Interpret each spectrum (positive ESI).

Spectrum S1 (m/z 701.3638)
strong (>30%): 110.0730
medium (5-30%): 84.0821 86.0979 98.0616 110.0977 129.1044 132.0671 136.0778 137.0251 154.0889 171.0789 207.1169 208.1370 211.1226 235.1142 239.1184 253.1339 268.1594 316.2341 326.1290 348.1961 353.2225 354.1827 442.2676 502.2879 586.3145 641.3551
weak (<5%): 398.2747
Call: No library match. No confident formula. Elutes at 6.4 min.

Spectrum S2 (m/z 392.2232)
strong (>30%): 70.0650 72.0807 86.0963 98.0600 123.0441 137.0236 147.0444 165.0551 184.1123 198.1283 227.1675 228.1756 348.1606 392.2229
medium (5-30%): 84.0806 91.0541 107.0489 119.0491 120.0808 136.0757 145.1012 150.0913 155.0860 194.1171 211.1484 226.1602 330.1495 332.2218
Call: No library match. Formula candidates: C25H30NO3+ (96% of fragment height). Under C25H30NO3+: fragment formulas: 348.1606 C22H22NO3+, 330.1495 C22H20NO2+, 228.1756 C16H22N+, 211.1484 C16H19+, 198.1283 C14H16N+, 194.1171 C11H16NO2+, 184.1123 C13H14N+, 165.0551 C9H9O3+, 155.0860 C12H11+, 150.0913 C9H12NO+, 147.0444 C9H7O2+, 145.1012 C11H13+, 137.0236 C7H5O3+, 136.0757 C8H10NO+, 123.0441 C7H7O2+, 120.0808 C8H10N+, 119.0491 C8H7O+, 107.0489 C7H7O+, 98.0600 C5H8NO+, 91.0541 C7H7+, 86.0963 C5H12N+, 84.0806 C5H10N+, 72.0807 C4H10N+, 70.0650 C4H8N+. Elutes at 6.4 min.

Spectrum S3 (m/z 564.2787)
strong (>30%): 120.0808 [C8H10N+] 175.0870 306.1619 [C21H22O2+•] 334.1563 354.2050 [C20H29NNaO3+] 414.2278 [C24H32NO5+ (C3H11NaO5 lost)] 504.2596 [C27H38NO8+ (H5NaO2 lost)] 564.2811 [precursor]
medium (5-30%): 84.0807 [C5H10N+] 86.0963 [C5H12N+] 98.0601 [C5H8NO+] 130.0650 [C9H8N+] 137.0231 [C7H5O3+] 159.0921 164.1073 [C10H14NO+] 187.0871 192.1033 194.1174 [C11H16NO2+] 231.1715 [C14H24NaO+] 258.1604 293.1877 [C19H26NaO+] 340.1888 [C19H27NNaO3+] 412.2128 [C24H30NO5+ (C3H13NaO5 lost)] 430.2229 [C24H32NO6+ (C3H11NaO4 lost)] 433.2275 456.2401 [C26H34NO6+ (CH9NaO4 lost)] 486.2473 546.2715
Call: Ion C27H43NNaO10+, likely [M+Na]+ of C27H43NO10; structure open. This scan alone may not settle the call. Elutes at 6.4 min.
Structure candidates for C27H43NO10 [M+Na]+, most likely first: 0.30 CC(=O)OC(C)C=CC(=O)NC1CC(C)C(CC=C(C)C=CC2OC(C)(O)C(O)C(O)(CO)C2O)OC1C; 0.70 something else

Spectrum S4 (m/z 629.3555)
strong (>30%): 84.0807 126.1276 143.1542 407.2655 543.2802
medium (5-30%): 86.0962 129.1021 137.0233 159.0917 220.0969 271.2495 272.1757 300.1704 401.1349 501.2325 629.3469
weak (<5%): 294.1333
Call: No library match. Formula candidates: C33H49N4O8+ (97% of fragment height). By mass alone: 159.0917 C10H11N2+, 143.1542 C8H19N2+, 129.1021 C6H13N2O+, 126.1276 C8H16N+, 86.0962 C5H12N+, 84.0807 C5H10N+. Possible markers: 84.0807 (lysine or pipecolate immonium). Elutes at 6.4 min.

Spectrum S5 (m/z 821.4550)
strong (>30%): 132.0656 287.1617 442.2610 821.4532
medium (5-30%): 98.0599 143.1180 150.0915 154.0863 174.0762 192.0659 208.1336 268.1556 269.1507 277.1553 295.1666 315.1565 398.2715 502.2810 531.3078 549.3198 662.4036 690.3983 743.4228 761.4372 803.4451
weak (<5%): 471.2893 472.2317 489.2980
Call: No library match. No confident formula. Mass differences fit H2O to 803.4451. By mass alone: 174.0762 C7H12NO4+, 154.0863 C8H12NO2+, 150.0915 C9H12NO+, 143.1180 C7H15N2O+, 132.0656 C5H10NO3+, 98.0599 C5H8NO+. Elutes at 6.4 min.

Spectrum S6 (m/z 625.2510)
strong (>30%): 84.0808 [C5H10N+] 208.0973 [C11H14NO3+] 225.1238 [C11H17N2O3+]
medium (5-30%): 137.0237 [C7H5O3+] 220.0974 [C12H14NO3+] 401.1352 [C20H21N2O7+] 489.2347 [C24H33N4O7+ (C7H4O3 lost)]
weak (<5%): 353.2191 [C17H29N4O4+]
Call: Tentatively Protochelin, O=C(NCCCCNC(=O)C(CCCCNC(=O)c1cccc(O)c1O)NC(=O)c1cccc(O)c1O)c1cccc(O)c1O (C31H36N4O10, [M+H]+). Elutes at 6.4 min.
Structure candidates for C31H36N4O10 [M+H]+, most likely first: 0.67 Protochelin, O=C(NCCCCNC(=O)C(CCCCNC(=O)c1cccc(O)c1O)NC(=O)c1cccc(O)c1O)c1cccc(O)c1O; 0.04 O=C(NCCCCC(NC(=O)c1ccc(O)cc1O)C(=O)NCCCCNC(=O)c1cccc(O)c1O)c1ccc(O)c(O)c1; 0.29 something else

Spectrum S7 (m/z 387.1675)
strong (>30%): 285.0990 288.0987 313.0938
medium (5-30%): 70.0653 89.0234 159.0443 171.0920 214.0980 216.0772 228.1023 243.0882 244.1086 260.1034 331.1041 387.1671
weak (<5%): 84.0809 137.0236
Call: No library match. Formula candidates: C19H23N4O5+ (100% of fragment height). By mass alone: 171.0920 C11H11N2+, 89.0234 C3H5O3+, 70.0653 C4H8N+. Elutes at 6.4 min.

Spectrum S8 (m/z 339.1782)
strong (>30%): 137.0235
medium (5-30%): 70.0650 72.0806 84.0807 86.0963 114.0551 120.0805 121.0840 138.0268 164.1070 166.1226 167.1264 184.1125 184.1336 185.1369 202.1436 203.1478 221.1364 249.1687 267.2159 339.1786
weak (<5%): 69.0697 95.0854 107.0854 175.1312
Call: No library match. No confident formula. By mass alone: 166.1226 C10H16NO+, 164.1070 C10H14NO+, 120.0805 C8H10N+, 114.0551 C5H8NO2+, 86.0963 C5H12N+, 84.0807 C5H10N+, 72.0806 C4H10N+, 70.0650 C4H8N+. Possible markers: 70.0650 (proline immonium). Elutes at 6.4 min.

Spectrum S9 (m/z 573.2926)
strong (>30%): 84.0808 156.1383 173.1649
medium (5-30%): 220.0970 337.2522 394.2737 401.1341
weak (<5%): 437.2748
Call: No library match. Formula candidates: C29H41N4O8+ (97% of fragment height). By mass alone: 173.1649 C9H21N2O+, 156.1383 C9H18NO+, 84.0808 C5H10N+. Possible markers: 84.0808 (lysine or pipecolate immonium). Elutes at 6.4 min.

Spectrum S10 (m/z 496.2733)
strong (>30%): 126.0219 [C2H8NO3S+] 208.0640 [C7H14NO4S+] 335.2367 [C24H31O+ (C2H11NO5S lost)]
medium (5-30%): 157.1012 [C12H13+] 159.1169 [C12H15+] 197.1325 [C15H17+] 199.1482 [C15H19+] 209.1326 [C16H17+] 211.1478 [C16H19+] 223.1482 [C17H19+] 225.1640 [C17H21+] 227.1432 [C16H19O+] 235.1485 [C18H19+] 253.1589 [C18H21O+] 253.1949 [C19H25+] 307.2426 [C23H31+ (C3H11NO6S lost)] 317.2266 [C24H29+ (C2H13NO6S lost)] 353.2469 [C24H33O2+ (C2H9NO4S lost)] 460.2513 [C26H38NO4S+ (2 H2O lost)] 478.2607 [C26H40NO5S+ (H2O lost)]
weak (<5%): 95.0855 [C7H11+] 145.1012 [C11H13+] 183.1169 [C14H15+] 185.1327 [C14H17+] 229.1587 [C16H21O+] 241.1588 [C17H21O+] 243.1743 [C17H23O+] 293.2269 [C22H29+]
Call: Tentatively 7-oxo-taurodeoxycholate, CC(CCC(=O)NCCS(=O)(=O)O)C1CCC2C3C(=O)CC4CC(O)CCC4(C)C3CC(O)C12C or a related isomer (C26H43NO7S, [M+H-H2O]+). Elutes at 6.4 min.
Structure candidates, most likely first: 0.28 7-oxo-taurodeoxycholate, CC(CCC(=O)NCCS(=O)(=O)O)C1CCC2C3C(=O)CC4CC(O)CCC4(C)C3CC(O)C12C as [M+H-H2O]+; 0.09 CC(CCC(=O)NCCS(=O)(=O)O)C1CCC2C3=CCC4CC(O)CCC4(C)C3CC(=O)C21C as [M+H]+ (in silico); 0.63 something else

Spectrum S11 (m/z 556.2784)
strong (>30%): 72.0806 [C4H10N+] 222.1243 [C11H16N3O2+] 249.1604 [C14H21N2O2+] 266.1873 [C14H24N3O2+]
medium (5-30%): 84.0806 [C5H10N+] 86.0962 [C5H12N+] 116.0706 [C5H10NO2+] 127.0864 [C6H11N2O+] 128.0705 [C6H10NO2+] 136.0395 [C7H6NO2+] 173.0923 [C7H13N2O3+] 183.0434 [C12H7O2+] 205.0984 221.0927 [C11H13N2O3+] 224.0928 229.1543 [C11H21N2O3+] 257.1289 [C15H17N2O2+] 263.1032 [C13H15N2O4+] 274.1551 [C15H20N3O2+] 275.1405 292.1663 [C15H22N3O3+] 304.1678 338.2578 350.2181 395.2793 [C24H35N4O+ (C4H3NO6 lost)] 402.2517 420.2622 556.2755 [precursor]
Call: Ion C28H38N5O7+, likely [M+H]+ of C28H37N5O7; structure open. Elutes at 6.4 min.

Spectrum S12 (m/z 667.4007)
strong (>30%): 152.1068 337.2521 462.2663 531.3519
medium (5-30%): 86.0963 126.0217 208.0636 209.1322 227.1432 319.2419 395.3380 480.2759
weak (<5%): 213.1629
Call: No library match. No confident formula. By mass alone: 152.1068 C9H14NO+, 86.0963 C5H12N+. Elutes at 6.4 min.

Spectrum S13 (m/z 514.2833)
strong (>30%): 126.0219 [C2H8NO3S+] 335.2369 [C24H31O+ (C2H13NO6S lost)]
medium (5-30%): 199.1482 [C15H19+] 208.0641 [C7H14NO4S+] 209.1328 [C16H17+] 211.1484 [C16H19+] 213.1640 [C16H21+] 225.1640 [C17H21+] 227.1433 [C16H19O+] 235.1485 [C18H19+] 253.1589 [C18H21O+] 253.1947 [C19H25+] 317.2268 [C24H29+ (C2H15NO7S lost)] 353.2474 [C24H33O2+ (C2H11NO5S lost)] 371.2582 [C24H35O3+ (C2H9NO4S lost)] 378.1739 460.2517 [C26H38NO4S+ (3 H2O lost)] 478.2614 [C26H40NO5S+ (2 H2O lost)]
weak (<5%): 157.1012 [C12H13+] 183.1169 [C14H15+] 197.1326 [C15H17+] 229.1585 [C16H21O+] 243.1746 [C17H23O+] 352.1577 [C18H26NO4S+ (C8H18O3 lost)]
Call: Tentatively 7-oxo-taurodeoxycholate, CC(CCC(=O)NCCS(=O)(=O)O)C1CCC2C3C(=O)CC4CC(O)CCC4(C)C3CC(O)C12C (C26H43NO7S, [M+H]+). Elutes at 6.4 min.
Structure candidates for C26H43NO7S [M+H]+, most likely first: 0.53 7-oxo-taurodeoxycholate, CC(CCC(=O)NCCS(=O)(=O)O)C1CCC2C3C(=O)CC4CC(O)CCC4(C)C3CC(O)C12C; 0.47 something else

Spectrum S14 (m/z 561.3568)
strong (>30%): 337.2523 [C16H37N2O3S+] 462.2669 [C26H40NO4S+ (C2H13NO3 lost)]
medium (5-30%): 84.0804 [C5H10N+] 126.0215 [C2H8NO3S+] 208.0637 [C7H14NO4S+] 209.1322 213.1637 [C16H21+] 227.1429 [C16H19O+] 227.1795 [C17H23+] 319.2417 [C16H35N2O2S+] 480.2772 [C26H42NO5S+ (C2H11NO2 lost)]
weak (<5%): 199.1476 [C15H19+]
Call: Ion C28H53N2O7S+, likely [M+NH4]+ of C28H49NO7S; structure open. Elutes at 6.5 min.

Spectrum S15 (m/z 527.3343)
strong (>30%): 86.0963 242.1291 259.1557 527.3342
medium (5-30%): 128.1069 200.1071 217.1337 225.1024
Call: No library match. No confident formula. By mass alone: 128.1069 C7H14NO+, 86.0963 C5H12N+. Possible markers: 86.0963 (leucine or isoleucine immonium). Elutes at 6.5 min.

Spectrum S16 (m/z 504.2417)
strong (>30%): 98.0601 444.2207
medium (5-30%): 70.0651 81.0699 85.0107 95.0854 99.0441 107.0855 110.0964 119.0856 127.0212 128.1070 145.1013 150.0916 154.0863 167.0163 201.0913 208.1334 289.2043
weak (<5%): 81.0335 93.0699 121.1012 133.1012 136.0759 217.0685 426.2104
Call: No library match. Formula candidates: C27H38NO6S+ (100% of fragment height). Under C27H38NO6S+: assigned ions: 444.2207 C25H34NO4S+, 426.2104 C25H32NO3S+, 217.0685 C13H13OS+, 208.1334 C12H18NO2+, 201.0913 C13H13O2+, 167.0163 C8H7O2S+, 154.0863 C8H12NO2+, 150.0916 C9H12NO+, 145.1013 C11H13+, 136.0759 C8H10NO+, 133.1012 C10H13+, 128.1070 C7H14NO+, 127.0212 C6H7OS+, 121.1012 C9H13+, 119.0856 C9H11+, 110.0964 C7H12N+, 107.0855 C8H11+, 99.0441 C5H7O2+, 98.0601 C5H8NO+, 95.0854 C7H11+, 93.0699 C7H9+, 85.0107 C4H5S+, 81.0699 C6H9+, 81.0335 C5H5O+, 70.0651 C4H8N+. Mass differences fit C2H4O2 to 444.2207. Elutes at 6.5 min.

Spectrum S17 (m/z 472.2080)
strong (>30%): 136.0392 [C7H6NO2+] 190.0863 [C11H12NO2+]
medium (5-30%): 84.0807 [C5H10N+] 132.0655 [C5H10NO3+] 138.1277 [C9H16N+] 162.0550 [C9H8NO2+] 166.1227 [C10H16NO+] 183.1493 [C10H19N2O+] 194.1175 [C11H16NO2+] 201.1598 [C10H21N2O2+] 273.1602 [C16H21N2O2+ (C8H9NO5 lost)] 319.1652 [C17H23N2O4+ (C7H7NO3 lost)] 336.1918 [C17H26N3O4+ (C7H4O3 lost)] 337.1756 [C17H25N2O5+ (C7H5NO2 lost)] 472.2069 [precursor]
weak (<5%): 120.0807 [C8H10N+] 129.1021 [C6H13N2O+]
Call: Ion C24H30N3O7+, likely [M+H]+ of C24H29N3O7; structure open. Elutes at 6.5 min.

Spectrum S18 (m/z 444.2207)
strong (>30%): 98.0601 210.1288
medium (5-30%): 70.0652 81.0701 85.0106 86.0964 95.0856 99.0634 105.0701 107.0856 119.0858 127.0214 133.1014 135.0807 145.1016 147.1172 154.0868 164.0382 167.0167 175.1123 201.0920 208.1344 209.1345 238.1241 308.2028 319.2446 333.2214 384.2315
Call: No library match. No confident formula. By mass alone: 154.0868 C8H12NO2+, 147.1172 C11H15+, 145.1016 C11H13+, 135.0807 C9H11O+, 133.1014 C10H13+, 119.0858 C9H11+, 107.0856 C8H11+, 105.0701 C8H9+, 98.0601 C5H8NO+, 95.0856 C7H11+, 86.0964 C5H12N+, 81.0701 C6H9+, 70.0652 C4H8N+. Elutes at 6.5 min.

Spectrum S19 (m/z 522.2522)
strong (>30%): 98.0596 [C5H8NO+] 128.1065 [C7H14NO+] 154.0859 [C8H12NO2+] 463.2343
medium (5-30%): 70.0648 [C4H8N+] 84.0804 [C5H10N+] 93.0693 [C7H9+] 99.0438 [C5H7O2+] 99.0630 107.0850 [C8H11+] 110.0961 [C7H12N+] 111.0991 129.1101 137.0232 [C7H5O3+] 145.1007 [C11H13+] 155.0892 159.1159 180.1379 [C11H18NO+] 181.1410 208.1328 [C12H18NO2+] 229.1545 269.1578 [C15H25O2S+] 321.1520 [C18H25O3S+] 322.1550 337.2035 427.2112 [C25H31O6+ (C2H9NOS lost)] 445.2235 [C25H33O7+ (C2H7NS lost)] 462.2317 [C25H36NO5S+ (C2H4O2 lost)]
Call: Tentative composition C27H40NO7S+. Another ion of the same compound would help confirm this. Elutes at 6.5 min.

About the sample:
Sample origin: Burkholderia
Mass spectrometer: Orbitrap ID-X
Sample: medium: 2S4G; extract: butanol; method: Orbitrap ID-X LC-MS/MS
Data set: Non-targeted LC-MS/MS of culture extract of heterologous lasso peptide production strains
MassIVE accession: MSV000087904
